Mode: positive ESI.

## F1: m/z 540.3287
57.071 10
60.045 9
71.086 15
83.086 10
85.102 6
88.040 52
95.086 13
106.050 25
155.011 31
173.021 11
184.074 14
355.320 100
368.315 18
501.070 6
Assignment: Composition C25H51NO9P+; not identified further. Class: Glycerophospholipids. Retention time: 19.2 min.
Peak assignments: 57.071: C4H9+; 60.045: C2H6NO+; 71.086: C5H11+; 83.086: C6H11+; 85.102: C6H13+; 88.040: C3H6NO2+; 95.086: C7H11+; 106.050: C3H8NO3+; 155.011: C3H8O5P+; 173.021: C3H10O6P+; 184.074: C5H15NO4P+

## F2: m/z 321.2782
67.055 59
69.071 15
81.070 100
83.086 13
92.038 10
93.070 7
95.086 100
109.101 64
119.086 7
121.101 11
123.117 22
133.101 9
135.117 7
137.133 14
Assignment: A weak lead: FA 20:2;O methyl ester, C21H38O3, [M+H-H2O]+. Retention time: 19.4 min.
Peak assignments: 67.055: C5H7+; 69.071: C5H9+; 81.070: C6H9+; 83.086: C6H11+; 93.070: C7H9+; 95.086: C7H11+; 109.101: C8H13+; 119.086: C9H11+; 121.101: C9H13+; 123.117: C9H15+ loss of C12H22O2; 133.101: C10H13+ loss of C11H24O2; 135.117: C10H15+ loss of C11H22O2; 137.133: C10H17+ loss of C11H20O2

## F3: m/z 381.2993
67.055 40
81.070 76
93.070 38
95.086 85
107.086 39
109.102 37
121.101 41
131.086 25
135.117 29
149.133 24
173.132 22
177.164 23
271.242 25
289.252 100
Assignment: Composition C23H41O4+; not identified further. Class: Glycerolipids. Retention time: 19.2 min.
Peak assignments: 67.055: C5H7+; 81.070: C6H9+; 93.070: C7H9+; 95.086: C7H11+; 107.086: C8H11+; 109.102: C8H13+; 121.101: C9H13+; 131.086: C10H11+; 135.117: C10H15+; 149.133: C11H17+; 173.132: C13H17+; 177.164: C13H21+

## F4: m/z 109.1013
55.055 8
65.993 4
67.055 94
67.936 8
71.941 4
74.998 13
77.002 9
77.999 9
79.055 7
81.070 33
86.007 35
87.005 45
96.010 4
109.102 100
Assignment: Ion formula probably C8H13+. Retention time: 19.1 min.
Peak assignments: 55.055: C4H7+ loss of C4H6; 67.055: C5H7+ loss of C3H6; 79.055: C6H7+ loss of C2H6; 81.070: C6H9+ loss of C2H4; 109.102: C8H13+ (precursor)

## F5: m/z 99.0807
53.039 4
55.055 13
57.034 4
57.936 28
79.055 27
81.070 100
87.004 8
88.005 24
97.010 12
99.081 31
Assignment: Likely formula C6H10O ([M+H]+, ion C6H11O+). Retention time: 19.0 min.
Peak assignments: 55.055: C4H7+ loss of C2H4O; 81.070: C6H9+ loss of H2O; 99.081: C6H11O+ (precursor)
Possible structures for C6H10O [M+H]+ (probability): Cyclohexanone, O=C1CCCCC1, p=10%; none of these, p=90%

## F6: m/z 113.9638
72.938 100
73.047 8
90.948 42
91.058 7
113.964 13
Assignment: Reads as iron adduct ion (FeC2H4NO+). Retention time: 19.5 min.

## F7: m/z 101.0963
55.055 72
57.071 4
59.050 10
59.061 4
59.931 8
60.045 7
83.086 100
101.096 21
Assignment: Likely formula C6H12O ([M+H]+, ion C6H13O+). Retention time: 19.0 min.
Peak assignments: 55.055: C4H7+ loss of C2H6O; 59.050: C3H7O+ loss of C3H6; 83.086: C6H11+ loss of H2O; 101.096: C6H13O+ (precursor)

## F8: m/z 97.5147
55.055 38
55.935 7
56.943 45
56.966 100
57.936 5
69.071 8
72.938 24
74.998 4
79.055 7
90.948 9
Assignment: No annotation. Retention time: 19.5 min.

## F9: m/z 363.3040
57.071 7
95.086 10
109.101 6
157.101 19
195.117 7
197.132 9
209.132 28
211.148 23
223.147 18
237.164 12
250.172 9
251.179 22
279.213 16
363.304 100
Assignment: Fragments with one fitting formula: 95.086 C7H11+. Retention time: 19.2 min.

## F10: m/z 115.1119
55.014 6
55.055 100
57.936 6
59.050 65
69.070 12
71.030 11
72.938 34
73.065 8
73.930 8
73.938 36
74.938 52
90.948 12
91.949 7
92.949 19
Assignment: Likely formula C7H14O ([M+H]+, ion C7H15O+). Retention time: 19.1 min.
Peak assignments: 55.055: C4H7+ loss of C3H8O; 59.050: C3H7O+ loss of C4H8; 69.070: C5H9+ loss of C2H6O; 73.065: C4H9O+ loss of C3H6
Possible structures for C7H14O [M+H]+ (probability): 5-Methyl-2-hexanone, CC(=O)CCC(C)C, p=20%; Heptanal, CCCCCCC=O, p=9%; 4-methyl-2-hexanone, CCC(C)CC(C)=O, p=6%; 3-Heptanone, CCCCC(=O)CC, p=5%; 5-Methylhexan-3-one, CCC(=O)CC(C)C, p=3%; none of these, p=57%

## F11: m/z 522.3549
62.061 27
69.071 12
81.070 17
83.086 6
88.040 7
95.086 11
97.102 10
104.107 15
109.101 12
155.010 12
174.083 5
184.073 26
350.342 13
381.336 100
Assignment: Composition C26H53NO7P+; not identified further. Class: Glycerophospholipids. Retention time: 19.3 min.
Peak assignments: 62.061: C2H8NO+; 69.071: C5H9+; 81.070: C6H9+; 83.086: C6H11+; 88.040: C3H6NO2+; 95.086: C7H11+; 97.102: C7H13+; 104.107: C5H14NO+; 109.101: C8H13+; 155.010: C3H8O5P+; 184.073: C5H15NO4P+; 350.342: C23H44NO+ loss of C3H9O6P

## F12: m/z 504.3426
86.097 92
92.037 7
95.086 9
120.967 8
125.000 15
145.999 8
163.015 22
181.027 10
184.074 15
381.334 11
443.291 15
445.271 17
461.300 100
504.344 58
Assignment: A weak lead: LPE O-19:0, C24H52NO6P, [M+Na]+. This ion alone may not settle the call. Retention time: 19.3 min.
Peak assignments: 86.097: C5H12N+; 95.086: C7H11+; 145.999: C2H6NNaO3P+; 381.334: C22H46NaO3+ loss of C2H6NO3P; 443.291: C22H45NaO5P+ loss of C2H7NO; 445.271: C21H43NaO6P+ loss of C3H9N; 461.300: C22H47NaO6P+ loss of C2H5N; 504.344: C24H52NNaO6P+ (precursor)

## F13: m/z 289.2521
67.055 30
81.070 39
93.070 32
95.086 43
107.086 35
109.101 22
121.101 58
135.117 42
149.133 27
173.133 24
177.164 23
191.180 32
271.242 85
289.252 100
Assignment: Composition C20H33O+; not identified further. Class: Fatty Acyls. Retention time: 19.2 min.
Peak assignments: 67.055: C5H7+; 81.070: C6H9+; 93.070: C7H9+ loss of C13H24O; 95.086: C7H11+ loss of C13H22O; 107.086: C8H11+ loss of C12H22O; 109.101: C8H13+ loss of C12H20O; 121.101: C9H13+ loss of C11H20O; 135.117: C10H15+ loss of C10H18O; 149.133: C11H17+ loss of C9H16O; 173.133: C13H17+ loss of C7H16O; 177.164: C13H21+ loss of C7H12O; 191.180: C14H23+ loss of C6H10O; 289.252: C20H33O+ (precursor)

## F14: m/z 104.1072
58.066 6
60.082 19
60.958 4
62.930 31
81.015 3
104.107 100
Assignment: [M]+ of C5H14NO: Choline, C[N+](C)(C)CCO. Retention time: 19.6 min.

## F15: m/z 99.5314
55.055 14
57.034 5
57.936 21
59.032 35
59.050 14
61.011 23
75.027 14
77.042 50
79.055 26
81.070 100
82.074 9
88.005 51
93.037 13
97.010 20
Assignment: Unknown. Retention time: 19.6 min.

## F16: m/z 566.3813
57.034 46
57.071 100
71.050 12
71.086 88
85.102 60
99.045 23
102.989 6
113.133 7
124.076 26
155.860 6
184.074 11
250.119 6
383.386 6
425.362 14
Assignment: Ion formula probably C28H57NO8P+. Retention time: 19.4 min.
Peak assignments: 57.034: C3H5O+; 57.071: C4H9+; 71.050: C4H7O+; 71.086: C5H11+; 85.102: C6H13+; 99.045: C5H7O2+; 113.133: C8H17+; 124.076: C7H10NO+; 184.074: C5H15NO4P+

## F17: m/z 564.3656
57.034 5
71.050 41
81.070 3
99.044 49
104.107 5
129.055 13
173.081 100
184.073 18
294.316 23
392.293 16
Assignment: Ion formula probably C28H55NO8P+. Retention time: 19.3 min.
Peak assignments: 57.034: C3H5O+; 71.050: C4H7O+; 99.044: C5H7O2+; 104.107: C5H14NO+; 129.055: C6H9O3+; 173.081: C8H13O4+; 184.073: C5H15NO4P+; 294.316: C20H40N+; 392.293: C20H43NO4P+ loss of C8H12O4

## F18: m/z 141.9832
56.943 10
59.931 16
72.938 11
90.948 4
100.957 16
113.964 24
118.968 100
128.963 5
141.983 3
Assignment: Reads as inorganic or metal-containing ion. Retention time: 19.5 min.

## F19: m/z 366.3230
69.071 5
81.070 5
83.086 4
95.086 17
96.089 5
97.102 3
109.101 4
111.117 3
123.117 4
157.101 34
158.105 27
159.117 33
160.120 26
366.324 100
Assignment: Fragments with one fitting formula: 159.117 C12H15+, 157.101 C12H13+, 123.117 C9H15+, 111.117 C8H15+, 109.101 C8H13+, 97.102 C7H13+, 95.086 C7H11+, 83.086 C6H11+, 81.070 C6H9+, 69.071 C5H9+. Retention time: 19.2 min.

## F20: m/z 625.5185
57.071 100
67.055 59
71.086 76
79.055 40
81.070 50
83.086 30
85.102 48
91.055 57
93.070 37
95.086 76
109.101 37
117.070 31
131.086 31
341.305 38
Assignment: Likely formula C41H70O5 ([M+H-H2O]+, ion C41H69O4+). Class: Glycerolipids. Retention time: 19.1 min.
Peak assignments: 57.071: C4H9+; 67.055: C5H7+; 71.086: C5H11+; 79.055: C6H7+; 81.070: C6H9+; 83.086: C6H11+; 85.102: C6H13+; 91.055: C7H7+; 93.070: C7H9+; 95.086: C7H11+; 109.101: C8H13+; 117.070: C9H9+; 131.086: C10H11+

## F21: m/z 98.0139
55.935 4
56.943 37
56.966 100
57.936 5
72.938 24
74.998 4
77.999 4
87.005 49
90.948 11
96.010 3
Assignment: Reads as inorganic or metal-containing ion. Retention time: 19.4 min.

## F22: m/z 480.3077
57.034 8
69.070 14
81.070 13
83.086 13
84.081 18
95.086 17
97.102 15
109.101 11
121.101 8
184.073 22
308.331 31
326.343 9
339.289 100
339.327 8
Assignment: Composition C23H47NO7P+; not identified further. Class: Glycerophospholipids. Retention time: 19.1 min.
Peak assignments: 57.034: C3H5O+; 69.070: C5H9+; 81.070: C6H9+; 83.086: C6H11+; 84.081: C5H10N+; 95.086: C7H11+; 97.102: C7H13+; 109.101: C8H13+; 121.101: C9H13+; 184.073: C9H12O4+•; 308.331: C21H42N+ loss of C2H5O7P; 326.343: C21H44NO+ loss of C2H3O6P; 339.327: C22H43O2+ loss of CH4NO5P

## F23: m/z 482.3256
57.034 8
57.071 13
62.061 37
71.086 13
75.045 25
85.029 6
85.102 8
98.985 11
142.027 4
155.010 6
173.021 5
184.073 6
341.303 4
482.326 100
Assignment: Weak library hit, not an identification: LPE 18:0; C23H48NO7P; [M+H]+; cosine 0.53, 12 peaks. Formula candidates: C30H44NO4+ (score 0.57, explains 65%). Top candidate: [M+H]+ of C30H43NO4. Under C30H44NO4+: fragments: 85.102 C6H13+, 85.029 C4H5O2+, 75.045 C3H7O2+, 71.086 C5H11+, 62.061 C2H8NO+, 57.071 C4H9+, 57.034 C3H5O+. Retention time: 19.3 min.

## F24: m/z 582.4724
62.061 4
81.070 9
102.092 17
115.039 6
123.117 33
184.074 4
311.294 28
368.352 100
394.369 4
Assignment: Composition C34H64NO6+; not identified further. Retention time: 19.3 min.

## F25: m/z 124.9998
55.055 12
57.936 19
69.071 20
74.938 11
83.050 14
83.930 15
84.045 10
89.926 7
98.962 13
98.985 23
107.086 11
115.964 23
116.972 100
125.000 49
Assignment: Composition C2H6O4P+; not identified further. May be an in-source fragment. Some main peaks are unassigned, so the spectrum may be mixed. Retention time: 19.5 min.

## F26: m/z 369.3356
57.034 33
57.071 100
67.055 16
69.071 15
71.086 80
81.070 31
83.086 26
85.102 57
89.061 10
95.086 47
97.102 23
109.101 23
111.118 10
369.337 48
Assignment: Probably MG 20:0, C23H46O4, as [M+H-H2O]+. Retention time: 19.3 min.
Peak assignments: 57.034: C3H5O+; 57.071: C4H9+; 67.055: C5H7+; 69.071: C5H9+; 71.086: C5H11+; 81.070: C6H9+; 83.086: C6H11+; 85.102: C6H13+; 95.086: C7H11+; 97.102: C7H13+; 109.101: C8H13+; 111.118: C8H15+; 369.337: C23H45O3+ (precursor)

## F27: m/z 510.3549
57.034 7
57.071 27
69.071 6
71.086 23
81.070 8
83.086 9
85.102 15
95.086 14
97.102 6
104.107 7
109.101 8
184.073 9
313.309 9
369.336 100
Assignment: Composition C25H53NO7P+; not identified further. Retention time: 19.3 min.

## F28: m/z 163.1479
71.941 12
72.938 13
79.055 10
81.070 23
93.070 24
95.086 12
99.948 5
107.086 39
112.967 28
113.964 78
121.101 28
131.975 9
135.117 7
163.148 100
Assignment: Composition C12H19+; not identified further. Retention time: 19.2 min.

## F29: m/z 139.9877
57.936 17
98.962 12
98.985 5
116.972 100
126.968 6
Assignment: Reads as inorganic or metal-containing ion. Retention time: 19.5 min.

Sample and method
Species: Caenorhabditis elegans
Instrument: Q Exactive HF
This injection: method: MS2 acquisition: top5; genotype: wild type (N2); material: worm body (endo-metabolome)
Project: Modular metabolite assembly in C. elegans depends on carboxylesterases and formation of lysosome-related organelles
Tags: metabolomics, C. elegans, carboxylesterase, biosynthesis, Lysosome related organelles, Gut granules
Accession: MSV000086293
